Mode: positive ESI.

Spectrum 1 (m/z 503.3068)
[87.0470, 97],[88.0446, 36],[89.0595, 999] "C4H9O2+ (piece *CCOCCO)",[91.0766, 33],[92.1218, 38],[107.0664, 44],[117.0717, 33],[117.0995, 40],[131.0728, 80],[133.0861, 942] "C6H13O3+ (piece *CCOCCOCCO)",[134.0879, 80],[172.9603, 46],[173.1330, 59] "C13H17+",[177.1129, 322] "C8H17O4+ (piece *CCOCCOCCOCCO)",[178.1177, 76],[203.0611, 37],[221.1421, 60],[239.0786, 32],[254.0718, 33],[283.1886, 45],[291.0764, 41],[309.1900, 34],[315.1820, 40],[318.1016, 36],[333.0935, 33],[345.9097, 40],[354.1844, 34],[355.0667, 44],[410.8804, 33],[424.4478, 40],[440.8348, 35],[440.9605, 37],[456.2939, 36],[459.2733, 63],[501.1754, 36],[503.3123, 109] "C22H47O12+ precursor"
Result: [M+H]+ of C22H46O12, probably undecaethylene glycol, OCCOCCOCCOCCOCCOCCOCCOCCOCCOCCOCCO. This scan alone may not settle the call. Retention time: 1.0 min.
Structure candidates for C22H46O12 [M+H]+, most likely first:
  undecaethylene glycol, OCCOCCOCCOCCOCCOCCOCCOCCOCCOCCOCCO (0.78)
  other (0.22)

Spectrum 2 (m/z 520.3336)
[89.0600, 750] "C4H9O2+",[107.0721, 155],[109.1017, 57] "C8H13+",[131.0713, 155] "C6H11O3+",[133.0876, 659],[159.0586, 67],[161.1159, 42],[163.1000, 58],[165.9413, 45],[166.0721, 49] "C5H12NO5+",[177.1131, 588] "C8H17O4+",[205.9482, 55],[221.1376, 200] "C10H21O5+",[222.1482, 72] "C13H20NO2+",[223.0595, 51] "C11H11O5+",[239.0650, 58],[241.0601, 48],[259.1212, 81],[280.9372, 43],[291.1031, 61],[302.9373, 43],[347.0662, 66],[371.1994, 67],[381.1639, 48],[387.3894, 58],[406.9494, 58],[441.2623, 61],[459.2759, 67],[461.2203, 43],[463.3887, 58],[464.8361, 43],[475.0079, 43],[476.2694, 46] "C19H42NO12+ (C3H8 lost)",[503.3026, 999],[504.3100, 170],[520.3387, 178] "C22H50NO12+ precursor"
Result: Composition C22H50NO12+; not identified further. This ion alone may not settle the call. Retention time: 1.0 min.

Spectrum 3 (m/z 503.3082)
[87.0436, 85] "C4H7O2+",[89.0608, 867] "C4H9O2+",[133.0866, 999] "C6H13O3+",[134.0915, 45],[147.1172, 34],[175.0952, 41],[177.1124, 251] "C8H17O4+",[207.9870, 32],[211.1297, 33],[221.1357, 59],[283.1802, 35],[335.1707, 42],[459.2717, 34]
Result: [M+H]+ of C22H46O12; best candidate, uncertain: undecaethylene glycol, OCCOCCOCCOCCOCCOCCOCCOCCOCCOCCOCCO. Retention time: 1.0 min.
Structure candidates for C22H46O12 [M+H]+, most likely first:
  undecaethylene glycol, OCCOCCOCCOCCOCCOCCOCCOCCOCCOCCOCCO (0.54)
  other (0.46)

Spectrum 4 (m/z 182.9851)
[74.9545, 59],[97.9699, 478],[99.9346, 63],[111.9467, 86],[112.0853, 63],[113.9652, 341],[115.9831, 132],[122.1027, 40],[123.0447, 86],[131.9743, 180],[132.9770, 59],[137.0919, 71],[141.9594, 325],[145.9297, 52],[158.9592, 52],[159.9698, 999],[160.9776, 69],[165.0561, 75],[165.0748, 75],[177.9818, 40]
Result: Reads as inorganic or metal-containing ion. Retention time: 1.1 min.

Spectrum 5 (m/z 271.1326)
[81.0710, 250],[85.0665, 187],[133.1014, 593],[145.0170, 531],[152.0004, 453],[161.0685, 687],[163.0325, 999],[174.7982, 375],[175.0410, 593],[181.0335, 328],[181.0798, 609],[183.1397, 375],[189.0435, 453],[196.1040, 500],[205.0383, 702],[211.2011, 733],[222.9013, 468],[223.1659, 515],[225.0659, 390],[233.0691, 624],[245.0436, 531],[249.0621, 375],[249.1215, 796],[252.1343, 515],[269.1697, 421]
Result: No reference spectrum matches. No formula scored well. Small ions: 133.1014 C10H13+, 81.0710 C6H9+. Retention time: 1.2 min.

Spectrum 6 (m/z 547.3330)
[87.0420, 170],[89.0607, 999] "C4H9O2+ (piece *CCOCCO)",[99.0456, 111],[110.0618, 86],[130.0880, 95],[133.0854, 679] "C6H13O3+ (piece *CCOCCOCCO)",[157.1372, 75],[177.1162, 278],[204.1125, 72],[215.1376, 72],[217.1061, 100] "C10H17O5+",[219.1282, 81],[221.1388, 192] "C10H21O5+ (piece *CCOCCOCCOCCOCCO)",[251.9241, 78],[255.1212, 81],[296.1574, 70],[303.1214, 106],[327.2068, 156],[335.1718, 100],[343.1394, 97],[345.1469, 92],[362.2086, 100],[364.9902, 100],[365.1394, 81],[370.8693, 86],[373.0810, 70],[399.2479, 100],[402.0807, 78],[406.1698, 72],[410.9079, 72],[414.1123, 86],[422.4073, 120],[426.8484, 75],[497.7420, 78],[503.3051, 72] "C22H47O12+ (C2H4O lost)",[545.3143, 70]
Result: [M+H]+ of C24H50O13, probably dodecaethylene glycol, OCCOCCOCCOCCOCCOCCOCCOCCOCCOCCOCCOCCO. Retention time: 1.3 min.
Structure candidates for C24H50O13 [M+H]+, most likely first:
  dodecaethylene glycol, OCCOCCOCCOCCOCCOCCOCCOCCOCCOCCOCCOCCO (0.82)
  OCCOCCOCCOCCOCCOCCCCOCCOCCOCCOCCOCCOO (0.07)
  other (0.11)

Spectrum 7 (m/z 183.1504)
[85.0662, 94] "C5H9O+ (C5H10N2 lost)",[97.9694, 88],[113.9637, 80],[131.9749, 67],[141.9609, 58],[156.1394, 999] "C9H18NO+ (HCN lost)",[159.9688, 132],[177.9801, 42],[183.1507, 508] "C10H19N2O+ precursor"
Result: Likely formula C10H18N2O ([M+H]+, ion C10H19N2O+). This scan alone may not settle the call. Retention time: 1.3 min.

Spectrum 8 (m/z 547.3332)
[89.0599, 877] "C4H9O2+",[107.0731, 103],[131.0767, 79],[133.0853, 773] "C6H13O3+",[135.0051, 72],[147.1218, 86],[150.0934, 84],[156.0931, 72],[177.1110, 999],[194.0925, 84],[202.0521, 103],[208.0152, 89],[208.9913, 89],[210.0445, 62],[216.1162, 96],[219.1203, 82],[221.1376, 173] "C10H21O5+",[224.9996, 62],[225.9089, 84],[234.1102, 67],[250.0412, 77],[266.1018, 77],[267.1762, 84] "C19H23O+",[298.1093, 70],[312.9081, 94],[321.1132, 89],[338.6544, 89],[347.8094, 86],[418.7994, 62],[442.0400, 67],[466.0193, 62],[491.5705, 79],[516.7258, 79],[518.8901, 70],[524.3105, 79],[547.3278, 122] "C24H51O13+ precursor"
Result: Best ion formula, uncertain: C24H51O13+. Retention time: 1.4 min.

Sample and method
Sample origin: Homo sapiens
Mass spectrometer: maXis
Preparation in this study: Fecal extracts analysed by untargeted LC-MS/MS on a Bruker maXis qTOF mass spectrometer.
Method: maXis qTOF LC-MS/MS
Material: feces
Plant types per week: fewer than 5
Project: Feature-Based Molecular Networking Workshop - American Gut subset with metadata for plant consumption
Accession: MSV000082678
